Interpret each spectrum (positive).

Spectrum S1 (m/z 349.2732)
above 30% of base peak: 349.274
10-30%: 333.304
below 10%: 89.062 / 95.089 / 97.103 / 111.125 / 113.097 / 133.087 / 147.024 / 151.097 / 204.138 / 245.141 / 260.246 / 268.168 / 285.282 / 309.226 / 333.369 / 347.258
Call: By mass alone: 97.103 C7H13+, 89.062 C4H9O2+. It comes off at 446 s.

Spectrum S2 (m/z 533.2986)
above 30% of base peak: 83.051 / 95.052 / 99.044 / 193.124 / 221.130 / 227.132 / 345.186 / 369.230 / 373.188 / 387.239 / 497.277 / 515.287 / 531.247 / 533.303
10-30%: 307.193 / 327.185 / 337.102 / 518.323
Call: Precursor loses H2O to 515.287, 2 H2O to 497.277, C6H10O4 to 387.239. By mass alone: 83.051 C5H7O+. It comes off at 280 s.

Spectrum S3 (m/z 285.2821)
above 30% of base peak: 257.251 [C16H33O2+ (loss of C2H4)] / 285.282 [C18H37O2+ (precursor)]
10-30%: 95.086 [C7H11+ (loss of C11H26O2)] / 258.255 / 261.897 / 275.260
below 10%: 87.046 [C4H7O2+ (loss of C14H30)] / 89.061 / 109.101 [C8H13+ (loss of C10H24O2)] / 123.119 [C9H15+ (loss of C9H22O2)] / 135.124 / 163.150 / 178.176 / 233.904 / 238.879 / 263.889 / 276.264 / 279.909
Call: Tentatively ethyl hexadecanoate, CCCCCCCCCCCCCCCC(=O)OCC or a related isomer (C18H36O2, [M+H]+). (p = 0.56). It comes off at 528 s.
Ranked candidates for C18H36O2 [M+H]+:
  ethyl hexadecanoate, CCCCCCCCCCCCCCCC(=O)OCC 56%
  other 44%

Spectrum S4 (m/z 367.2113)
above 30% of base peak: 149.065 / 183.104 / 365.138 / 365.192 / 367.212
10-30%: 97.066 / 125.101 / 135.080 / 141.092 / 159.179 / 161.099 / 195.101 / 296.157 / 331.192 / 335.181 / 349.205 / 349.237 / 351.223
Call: Tentative composition C18H32NaO6+. The call may need more than this one scan. It comes off at 233 s.

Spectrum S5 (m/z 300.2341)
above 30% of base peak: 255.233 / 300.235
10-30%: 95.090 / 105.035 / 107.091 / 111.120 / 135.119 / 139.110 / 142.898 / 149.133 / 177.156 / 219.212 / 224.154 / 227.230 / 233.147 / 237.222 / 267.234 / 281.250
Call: By mass alone: 135.119 C10H15+. It comes off at 354 s.

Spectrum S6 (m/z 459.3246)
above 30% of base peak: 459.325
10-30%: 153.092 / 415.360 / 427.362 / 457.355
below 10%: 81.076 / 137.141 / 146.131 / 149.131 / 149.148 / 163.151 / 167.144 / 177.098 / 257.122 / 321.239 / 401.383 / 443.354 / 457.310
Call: By mass alone: 146.131 C6H16N3O+. It comes off at 486 s.

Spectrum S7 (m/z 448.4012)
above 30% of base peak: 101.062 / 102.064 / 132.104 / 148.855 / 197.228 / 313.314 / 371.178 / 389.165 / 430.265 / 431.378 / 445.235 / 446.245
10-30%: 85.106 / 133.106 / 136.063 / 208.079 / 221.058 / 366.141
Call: Precursor loses NH3 to 431.378. Ranked ion formulas (unconfirmed): C25H54NO5+ (score 0.43, explains 41%). It comes off at 533 s.

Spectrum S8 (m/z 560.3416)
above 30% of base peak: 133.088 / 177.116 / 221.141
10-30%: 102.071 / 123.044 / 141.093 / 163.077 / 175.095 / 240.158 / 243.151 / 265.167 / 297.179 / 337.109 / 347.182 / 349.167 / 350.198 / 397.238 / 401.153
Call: No confident match or formula. It comes off at 216 s.

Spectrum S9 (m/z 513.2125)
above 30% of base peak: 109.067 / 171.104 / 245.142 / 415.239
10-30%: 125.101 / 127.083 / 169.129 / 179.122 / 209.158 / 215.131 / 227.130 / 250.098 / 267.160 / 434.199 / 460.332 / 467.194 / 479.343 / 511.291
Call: Precursor loses H3PO4 to 415.239. It comes off at 227 s.

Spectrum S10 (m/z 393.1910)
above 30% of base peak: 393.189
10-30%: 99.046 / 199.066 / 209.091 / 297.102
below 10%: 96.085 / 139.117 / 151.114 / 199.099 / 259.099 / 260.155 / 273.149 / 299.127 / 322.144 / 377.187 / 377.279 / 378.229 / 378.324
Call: Tentative composition C19H30NaO7+. This ion alone may not settle the call. It comes off at 181 s.

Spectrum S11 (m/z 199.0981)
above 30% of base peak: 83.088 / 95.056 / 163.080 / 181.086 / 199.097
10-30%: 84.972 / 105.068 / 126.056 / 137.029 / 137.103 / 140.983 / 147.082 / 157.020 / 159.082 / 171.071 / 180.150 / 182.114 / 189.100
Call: Tentative composition C10H15O4+. Some main peaks are unassigned, so the spectrum may be mixed. It comes off at 159 s.

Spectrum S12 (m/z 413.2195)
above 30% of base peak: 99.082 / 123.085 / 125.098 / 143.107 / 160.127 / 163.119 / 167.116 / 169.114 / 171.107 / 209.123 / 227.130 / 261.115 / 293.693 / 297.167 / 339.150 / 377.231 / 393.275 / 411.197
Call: Tentative composition C21H33O8+. This ion alone may not settle the call. Some main peaks are unassigned, so the spectrum may be mixed. It comes off at 249 s.

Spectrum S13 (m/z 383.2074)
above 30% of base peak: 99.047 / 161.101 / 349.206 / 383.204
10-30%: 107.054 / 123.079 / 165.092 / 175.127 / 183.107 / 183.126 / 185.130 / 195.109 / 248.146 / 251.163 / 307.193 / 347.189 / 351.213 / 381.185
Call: Precursor loses 2 H2O to 347.189, C5H8O4 to 251.163. By mass alone: 99.047 C5H7O2+. It comes off at 233 s.

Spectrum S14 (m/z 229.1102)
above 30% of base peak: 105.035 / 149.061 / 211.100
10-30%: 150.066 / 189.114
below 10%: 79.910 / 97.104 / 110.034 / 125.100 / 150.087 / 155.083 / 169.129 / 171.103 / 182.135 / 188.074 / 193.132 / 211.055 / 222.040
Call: Precursor loses H2O to 211.100. Ranked ion formulas (unconfirmed): C11H17O5+ (score 0.58, explains 43%); C12H13N4O+ (score 0.34, explains 45%). Top candidate: [M+H]+ of C11H16O5. If C11H17O5+: assigned ions: 211.100 C11H15O4+, 171.103 C9H15O3+, 149.061 C9H9O2+, 105.035 C7H5O+. It comes off at 202 s.

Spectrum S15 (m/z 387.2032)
above 30% of base peak: 207.141 [C13H19O2+ (loss of C6H12O6)] / 371.230
10-30%: 89.060 [C4H9O2+] / 113.062 [C6H9O2+] / 123.083 / 123.117 [C9H15+] / 135.117 [C10H15+] / 177.114 [C8H17O4+] / 189.130 [C13H17O+ (loss of C6H14O7)] / 208.143 / 225.155 / 254.150 / 372.239
below 10%: 133.087 [C6H13O3+] / 163.116 / 233.083 / 251.130 [C14H19O4+ (loss of C5H12O4)] / 367.168
Call: Tentative composition C19H31O8+. (p = 0.80). It comes off at 138 s.

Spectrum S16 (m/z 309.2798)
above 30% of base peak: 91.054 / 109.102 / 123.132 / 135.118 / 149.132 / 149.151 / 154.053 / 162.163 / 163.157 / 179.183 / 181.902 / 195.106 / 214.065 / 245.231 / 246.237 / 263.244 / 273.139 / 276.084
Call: Tentative composition C20H37O2+. Some main peaks are unassigned, so the spectrum may be mixed. It comes off at 510 s.

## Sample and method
Organism: Homo sapiens
Mass spectrometer: maXis
Preparation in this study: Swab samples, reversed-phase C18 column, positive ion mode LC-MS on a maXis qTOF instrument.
Method: C18 column, positive mode, maXis
Material: skin swab, chest
Title: Surferbiome Morocco
